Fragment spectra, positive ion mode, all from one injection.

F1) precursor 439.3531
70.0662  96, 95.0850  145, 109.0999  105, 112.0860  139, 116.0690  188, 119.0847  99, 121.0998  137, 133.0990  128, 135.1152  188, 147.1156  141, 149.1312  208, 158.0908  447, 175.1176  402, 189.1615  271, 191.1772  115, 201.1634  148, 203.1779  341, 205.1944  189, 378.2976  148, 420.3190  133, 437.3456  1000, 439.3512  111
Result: Composition C30H47O2+; not identified further. Observed at 6.4 min.

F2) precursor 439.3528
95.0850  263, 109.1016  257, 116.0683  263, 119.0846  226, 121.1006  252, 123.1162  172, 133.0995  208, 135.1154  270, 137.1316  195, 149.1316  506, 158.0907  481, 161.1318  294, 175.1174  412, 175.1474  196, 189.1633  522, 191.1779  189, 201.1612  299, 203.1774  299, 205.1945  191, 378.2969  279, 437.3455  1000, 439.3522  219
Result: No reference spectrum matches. Formula: undetermined. Fragments with one fitting formula: 161.1318 C12H17+, 123.1162 C9H15+, 121.1006 C9H13+, 109.1016 C8H13+, 95.0850 C7H11+. Observed at 6.4 min.

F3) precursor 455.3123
95.0842  138 (C7H11+), 107.0850  183 (C8H11+), 109.1011  124 (C8H13+), 111.0792  364 (C7H11O+), 119.0848  143 (C9H11+), 123.0792  1000 (C8H11O+), 133.1006  228 (C10H13+), 135.1158  143 (C10H15+), 137.0938  131, 147.1156  177 (C11H15+), 149.0951  159 (C10H13O+), 159.1168  171 (C12H15+), 161.1315  192 (C12H17+), 163.1469  126 (C12H19+), 173.1309  162 (C13H17+), 175.1466  156 (C13H19+), 187.1472  173 (C14H19+), 191.1430  225 (C13H19O+), 201.1604  141, 391.2940  287, 437.3030  119 (C29H41O3+ (loss of H2O)), 455.3113  201 (precursor)
Result: C29H43O4+; most likely C29H42O4 as [M+H]+. No structure assigned. Observed at 6.5 min.

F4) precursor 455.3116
95.0844  98 (C7H11+), 107.0842  98 (C8H11+), 111.0793  405 (C7H11O+), 119.0842  96 (C9H11+), 121.0997  135 (C9H13+), 123.0790  1000 (C8H11O+), 124.0823  102, 133.0993  127, 135.1163  112 (C10H15+), 147.1147  119, 149.0947  113 (C10H13O+), 159.1149  151, 161.1305  142, 173.1311  129 (C13H17+), 175.1461  109 (C13H19+), 185.1312  106 (C14H17+), 187.1469  128 (C14H19+), 191.1406  172, 199.1459  92 (C15H19+), 203.1410  98 (C14H19O+), 391.2973  140 (C28H39O+ (loss of CH2O2 + H2O)), 453.2981  114
Result: C29H43O4+; most likely C29H42O4 as [M+H]+. No structure assigned. Observed at 6.6 min.

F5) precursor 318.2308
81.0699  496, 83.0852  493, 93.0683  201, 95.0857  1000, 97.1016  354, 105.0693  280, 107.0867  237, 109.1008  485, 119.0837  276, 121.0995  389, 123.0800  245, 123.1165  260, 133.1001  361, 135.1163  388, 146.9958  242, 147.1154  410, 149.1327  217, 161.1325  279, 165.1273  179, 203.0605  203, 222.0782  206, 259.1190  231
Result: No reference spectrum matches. Formula: undetermined. Fragments with one fitting formula: 123.1165 C9H15+, 109.1008 C8H13+, 105.0693 C8H9+, 97.1016 C7H13+, 95.0857 C7H11+, 83.0852 C6H11+, 81.0699 C6H9+. Observed at 6.9 min.

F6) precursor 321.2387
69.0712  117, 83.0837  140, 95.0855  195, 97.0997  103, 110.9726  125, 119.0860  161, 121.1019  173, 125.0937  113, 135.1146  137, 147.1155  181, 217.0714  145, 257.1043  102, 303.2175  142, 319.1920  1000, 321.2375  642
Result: Composition C18H34NaO3+; not identified further. This ion alone may not settle the call. Observed at 6.9 min.

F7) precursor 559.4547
95.0844  110 (C7H11+), 97.1002  135 (C7H13+), 109.1002  102 (C8H13+), 111.1158  133 (C8H15+), 121.1002  130 (C9H13+), 133.1005  102 (C10H13+), 135.1158  235 (C10H15+), 139.1113  102 (C9H15O+), 147.1151  117 (C11H15+), 151.1098  104, 151.1470  110 (C11H19+), 153.1264  113 (C10H17O+), 161.1318  134 (C12H17+), 165.1263  123 (C11H17O+), 179.1417  111 (C12H19O+), 217.1943  592 (C16H25+), 218.1968  107, 235.2045  839 (C16H27O+), 236.2076  178, 253.2148  1000 (C16H29O2+), 254.2180  221, 271.2251  198 (C16H31O3+)
Result: Ion formula probably C32H63O7+. Observed at 6.9 min.
Ranked candidates for C32H62O7 [M+H]+: 0.07 O=C(O)CCCCCCCCC(O)CCCCCCOC(=O)CCCCCCCCC(O)CCCCCCO; 0.06 O=C(O)CCCCCCCCC(CCCCCCO)OC(=O)CCCCCCCCC(O)CCCCCCO; 0.87 something else

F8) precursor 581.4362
195.0038  12, 293.2073  63 (C16H30NaO3+), 294.2124  16, 311.1666  6, 311.2187  238, 312.2206  45, 329.2140  21, 331.2087  7, 453.2568  8, 515.3006  6, 531.2839  6, 561.3058  7, 579.2563  11, 579.4103  7, 581.4363  1000 (precursor)
Result: C32H62NaO7+; most likely C32H62O7 as [M+Na]+. No structure assigned. This ion alone may not settle the call. Observed at 7.0 min.

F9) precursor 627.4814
95.0855  80 (C7H11+), 107.0844  122 (C8H11+), 109.1003  147 (C8H13+), 121.1008  204 (C9H13+), 125.0963  95 (C8H13O+), 135.1161  351 (C10H15+), 147.1171  143 (C11H15+), 149.1324  210 (C11H17+), 165.1248  82, 173.1264  83, 241.1947  96 (C18H25+), 259.2036  312 (C18H27O+), 277.2152  1000 (C18H29O2+), 278.2165  184, 279.2320  201 (C18H31O2+), 295.2271  343 (C18H31O3+), 296.2267  82, 313.2380  236 (C18H33O4+), 606.4719  95, 624.0299  186, 624.4815  211, 625.4843  97
Result: C36H67O8+; most likely C36H66O8 as [M+H]+. No structure assigned. Observed at 7.2 min.

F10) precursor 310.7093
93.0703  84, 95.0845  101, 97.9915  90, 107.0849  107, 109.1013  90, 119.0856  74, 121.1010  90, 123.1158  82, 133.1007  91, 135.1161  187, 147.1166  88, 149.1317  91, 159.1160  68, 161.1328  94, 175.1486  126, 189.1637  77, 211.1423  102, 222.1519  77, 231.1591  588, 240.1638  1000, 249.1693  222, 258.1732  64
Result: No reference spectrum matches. Formula: undetermined. Fragments with one fitting formula: 109.1013 C8H13+, 93.0703 C7H9+. Observed at 7.5 min.

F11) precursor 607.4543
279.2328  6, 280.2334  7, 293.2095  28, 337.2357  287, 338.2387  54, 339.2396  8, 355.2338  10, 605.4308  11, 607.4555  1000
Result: Ion formula probably C34H64NaO7+. Observed at 7.6 min.

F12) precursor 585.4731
81.0699  67 (C6H9+), 95.0858  112 (C7H11+), 109.1008  117 (C8H13+), 121.1006  79 (C9H13+), 123.1165  94 (C9H15+), 135.1164  88 (C10H15+), 137.1321  62 (C10H17+), 147.1166  63 (C11H15+), 149.1323  45 (C11H17+), 161.1323  79 (C12H17+), 165.1275  52 (C11H17O+), 179.1430  55 (C12H19O+), 217.1942  76 (C16H25+), 235.2061  76 (C16H27O+), 243.2108  88 (C18H27+), 253.2160  79 (C16H29O2+), 261.2212  265 (C18H29O+), 262.2245  51, 279.2318  1000 (C18H31O2+), 280.2353  197, 297.2425  218 (C18H33O3+), 567.4618  79 (C34H63O6+ (loss of H2O))
Result: Ion formula probably C34H65O7+. Observed at 7.6 min.

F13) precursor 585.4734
81.0703  61 (C6H9+), 95.0856  107 (C7H11+), 109.1009  119 (C8H13+), 121.1006  71 (C9H13+), 123.1168  91 (C9H15+), 135.1170  89 (C10H15+), 137.1321  66 (C10H17+), 147.1170  60 (C11H15+), 161.1329  73 (C12H17+), 165.1280  44 (C11H17O+), 179.1433  49 (C12H19O+), 217.1953  66 (C16H25+), 235.2059  81 (C16H27O+), 243.2106  79 (C18H27+), 253.2161  90 (C16H29O2+), 261.2216  267 (C18H29O+), 262.2242  48, 279.2325  1000 (C18H31O2+), 280.2356  200, 297.2428  229 (C18H33O3+), 298.2463  46, 567.4620  81 (C34H63O6+ (loss of H2O))
Result: Ion formula probably C34H65O7+. Observed at 7.6 min.

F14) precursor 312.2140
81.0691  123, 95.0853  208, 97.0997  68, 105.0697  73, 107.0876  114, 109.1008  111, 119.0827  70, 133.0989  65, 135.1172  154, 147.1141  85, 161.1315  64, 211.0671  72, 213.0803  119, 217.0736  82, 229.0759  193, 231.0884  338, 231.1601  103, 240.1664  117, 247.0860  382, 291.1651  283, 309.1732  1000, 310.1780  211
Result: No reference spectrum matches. Formula: undetermined. Fragments with one fitting formula: 109.1008 C8H13+, 105.0697 C8H9+, 97.0997 C7H13+, 95.0853 C7H11+. Observed at 7.6 min.

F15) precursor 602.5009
81.0703  92 (C6H9+), 83.0855  74 (C6H11+), 95.0853  128 (C7H11+), 97.0997  61 (C7H13+), 109.0997  114 (C8H13+), 121.1011  75 (C9H13+), 123.1169  115 (C9H15+), 135.1153  77 (C10H15+), 137.1317  69 (C10H17+), 147.1165  82 (C11H15+), 161.1327  120 (C12H17+), 165.0905  77 (C10H13O2+), 217.1940  87 (C16H25+), 235.2052  150 (C16H27O+), 253.2164  175 (C16H29O2+), 254.2198  74, 261.2221  239 (C18H29O+), 262.2268  66, 279.2317  1000 (C18H31O2+), 280.2346  271, 297.2438  197, 337.2357  521
Result: Ion formula probably C34H68NO7+. This ion alone may not settle the call. Observed at 7.6 min.

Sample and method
Source: Mus musculus
MS platform: maXis
Preparation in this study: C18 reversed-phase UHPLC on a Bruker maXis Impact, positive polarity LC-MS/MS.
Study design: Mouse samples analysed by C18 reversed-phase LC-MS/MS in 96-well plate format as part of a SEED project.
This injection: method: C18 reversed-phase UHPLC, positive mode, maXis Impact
Study: SEED - select analysis files
